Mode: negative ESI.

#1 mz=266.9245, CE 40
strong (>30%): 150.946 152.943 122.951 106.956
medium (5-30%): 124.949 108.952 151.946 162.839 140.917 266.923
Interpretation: Likely inorganic or metal-containing ion. Observed at 347 s.

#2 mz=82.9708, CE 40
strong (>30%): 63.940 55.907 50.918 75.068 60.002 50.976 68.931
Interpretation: Likely inorganic or metal-containing ion. Observed at 303 s.

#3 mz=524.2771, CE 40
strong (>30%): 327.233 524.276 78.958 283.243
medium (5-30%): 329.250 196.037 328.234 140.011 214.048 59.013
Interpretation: Best ion formula, uncertain: C27H43NO7P-. This scan alone may not settle the call. Observed at 372 s.

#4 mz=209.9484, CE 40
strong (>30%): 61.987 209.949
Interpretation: Likely inorganic or metal-containing ion. This scan alone may not settle the call. Observed at 361 s.

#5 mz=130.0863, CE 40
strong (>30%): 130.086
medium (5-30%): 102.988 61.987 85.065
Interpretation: Best ion formula, uncertain: C6H12NO2-. The spectrum may be mixed. Observed at 353 s.

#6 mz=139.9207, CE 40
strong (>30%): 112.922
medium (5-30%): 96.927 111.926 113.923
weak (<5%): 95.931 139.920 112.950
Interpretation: Likely inorganic or metal-containing ion. Observed at 361 s.

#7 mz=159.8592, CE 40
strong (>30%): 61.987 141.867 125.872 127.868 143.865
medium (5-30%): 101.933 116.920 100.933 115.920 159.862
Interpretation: Likely inorganic or metal-containing ion. The spectrum may be mixed. Observed at 366 s.

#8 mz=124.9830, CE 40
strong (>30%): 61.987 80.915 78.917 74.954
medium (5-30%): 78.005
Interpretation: Likely inorganic or metal-containing ion. Observed at 439 s.

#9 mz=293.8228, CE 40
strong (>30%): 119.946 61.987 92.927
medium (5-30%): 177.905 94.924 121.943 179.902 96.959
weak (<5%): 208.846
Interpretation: Likely inorganic or metal-containing ion. Observed at 397 s.

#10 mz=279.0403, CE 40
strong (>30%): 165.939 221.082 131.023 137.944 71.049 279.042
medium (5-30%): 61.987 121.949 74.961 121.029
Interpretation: Unassigned. Observed at 359 s.

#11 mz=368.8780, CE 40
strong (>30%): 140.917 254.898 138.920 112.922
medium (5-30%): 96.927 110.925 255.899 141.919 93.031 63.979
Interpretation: Likely inorganic or metal-containing ion. Observed at 341 s.

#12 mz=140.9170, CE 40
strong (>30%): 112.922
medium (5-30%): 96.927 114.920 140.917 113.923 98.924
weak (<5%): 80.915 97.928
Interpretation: Likely inorganic or metal-containing ion. Observed at 438 s.

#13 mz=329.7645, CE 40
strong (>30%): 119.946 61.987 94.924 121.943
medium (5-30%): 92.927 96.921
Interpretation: Likely inorganic or metal-containing ion. Observed at 436 s.

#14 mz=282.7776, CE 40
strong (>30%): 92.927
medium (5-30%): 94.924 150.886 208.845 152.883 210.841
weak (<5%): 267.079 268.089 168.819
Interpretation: Likely inorganic or metal-containing ion. Observed at 395 s.

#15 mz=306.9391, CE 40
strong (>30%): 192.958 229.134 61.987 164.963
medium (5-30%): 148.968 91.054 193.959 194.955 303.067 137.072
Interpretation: Likely inorganic or metal-containing ion. The spectrum may be mixed. Observed at 310 s.

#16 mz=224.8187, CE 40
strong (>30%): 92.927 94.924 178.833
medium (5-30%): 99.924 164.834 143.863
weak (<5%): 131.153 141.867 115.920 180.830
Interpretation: Likely inorganic or metal-containing ion. Observed at 435 s.

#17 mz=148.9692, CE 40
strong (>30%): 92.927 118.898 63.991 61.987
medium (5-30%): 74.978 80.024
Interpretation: Likely inorganic or metal-containing ion. Observed at 395 s.

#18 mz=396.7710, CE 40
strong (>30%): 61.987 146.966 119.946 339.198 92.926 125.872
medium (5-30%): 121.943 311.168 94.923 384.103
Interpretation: Likely inorganic or metal-containing ion. Observed at 434 s.

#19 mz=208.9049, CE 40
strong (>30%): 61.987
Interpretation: Likely inorganic or metal-containing ion. This scan alone may not settle the call. The spectrum may be mixed. Observed at 360 s.

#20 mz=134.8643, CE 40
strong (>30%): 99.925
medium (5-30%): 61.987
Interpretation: Likely inorganic or metal-containing ion. This scan alone may not settle the call. The spectrum may be mixed. Observed at 425 s.

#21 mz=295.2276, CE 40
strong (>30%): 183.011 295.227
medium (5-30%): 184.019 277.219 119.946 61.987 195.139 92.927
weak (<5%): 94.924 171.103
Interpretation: Best ion formula, uncertain: C18H31O3-. Much of the strong signal is not assigned to this ion. Observed at 371 s.

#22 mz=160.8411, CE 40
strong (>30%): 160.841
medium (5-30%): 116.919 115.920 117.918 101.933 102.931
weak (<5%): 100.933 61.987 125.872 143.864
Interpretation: Likely inorganic or metal-containing ion. Observed at 392 s.

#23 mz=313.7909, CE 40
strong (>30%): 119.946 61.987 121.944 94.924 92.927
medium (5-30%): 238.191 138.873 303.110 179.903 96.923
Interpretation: Likely inorganic or metal-containing ion. Observed at 396 s.

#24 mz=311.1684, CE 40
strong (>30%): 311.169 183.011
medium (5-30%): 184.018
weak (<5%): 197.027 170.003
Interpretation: Tentative formulas, best first: C17H27O3S- 0.31. Observed at 376 s.

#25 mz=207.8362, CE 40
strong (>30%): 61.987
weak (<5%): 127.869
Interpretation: Likely inorganic or metal-containing ion. Observed at 438 s.

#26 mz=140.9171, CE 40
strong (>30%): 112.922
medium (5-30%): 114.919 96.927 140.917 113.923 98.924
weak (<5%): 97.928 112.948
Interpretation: Likely inorganic or metal-containing ion. Observed at 361 s.

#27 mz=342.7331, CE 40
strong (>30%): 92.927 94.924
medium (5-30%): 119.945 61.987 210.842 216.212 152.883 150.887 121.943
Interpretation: Likely inorganic or metal-containing ion. Observed at 436 s.

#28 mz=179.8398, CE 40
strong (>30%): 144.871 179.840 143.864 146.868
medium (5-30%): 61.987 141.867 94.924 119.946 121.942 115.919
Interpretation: Likely inorganic or metal-containing ion. Observed at 393 s.

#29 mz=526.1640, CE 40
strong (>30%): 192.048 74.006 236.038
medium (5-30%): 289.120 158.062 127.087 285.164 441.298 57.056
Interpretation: Best ion formula, uncertain: C26H28N3O7S-. Observed at 352 s.
Assigned peaks: 74.006 C2H4NS-; 127.087 C6H11N2O-; 192.048 C10H10NOS-; 289.120 C12H21N2O4S-

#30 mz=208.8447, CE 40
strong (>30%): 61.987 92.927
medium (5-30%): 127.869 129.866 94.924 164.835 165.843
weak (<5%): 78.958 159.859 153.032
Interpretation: Likely inorganic or metal-containing ion. Observed at 397 s.

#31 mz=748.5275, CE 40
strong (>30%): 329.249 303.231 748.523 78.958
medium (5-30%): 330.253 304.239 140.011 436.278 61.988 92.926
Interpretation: Ion formula C43H75NO7P-; adduct and structure open. Likely class: Glycerophospholipids. Observed at 424 s.
Assigned peaks: 78.958 O3P-; 140.011 C2H7NO4P-; 303.231 C20H31O2-; 748.523 C43H75NO7P- (precursor)

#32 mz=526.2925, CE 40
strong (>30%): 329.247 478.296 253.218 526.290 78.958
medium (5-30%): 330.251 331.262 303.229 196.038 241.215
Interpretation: Best ion formula, uncertain: C25H46NNaO7P-. Another ion of the same compound would help confirm this. Observed at 376 s.

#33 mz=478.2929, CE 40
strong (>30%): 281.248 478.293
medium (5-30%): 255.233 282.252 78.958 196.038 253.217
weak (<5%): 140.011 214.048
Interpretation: Ion formula C23H45NO7P-; adduct and structure open. Observed at 380 s.

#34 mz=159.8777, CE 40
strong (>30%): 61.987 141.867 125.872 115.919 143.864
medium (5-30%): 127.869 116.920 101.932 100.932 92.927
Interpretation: Likely inorganic or metal-containing ion. The spectrum may be mixed. Observed at 366 s.

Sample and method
Organism: Homo sapiens
Instrument: Thermo Q Exactive HF-X Orbitrap
Preparation in this study: Cells quenched in liquid nitrogen, ground and extracted with methanol:water 4:1 with internal standards, ultrasonicated, centrifuged; reversed-phase UPLC (HSS T3) with Q Exactive HF-X, positive and negative ion modes.
Genotype: non-targeting control shRNA
Method: negative ion mode
Strain: SNU-668 Erastin-resistant
Material: gastric cancer cells
Run details: chromatography: Reversed phase; ACQUITY UPLC HSS T3 (100 x 2.1 mm, 1.8 µm)
Dataset: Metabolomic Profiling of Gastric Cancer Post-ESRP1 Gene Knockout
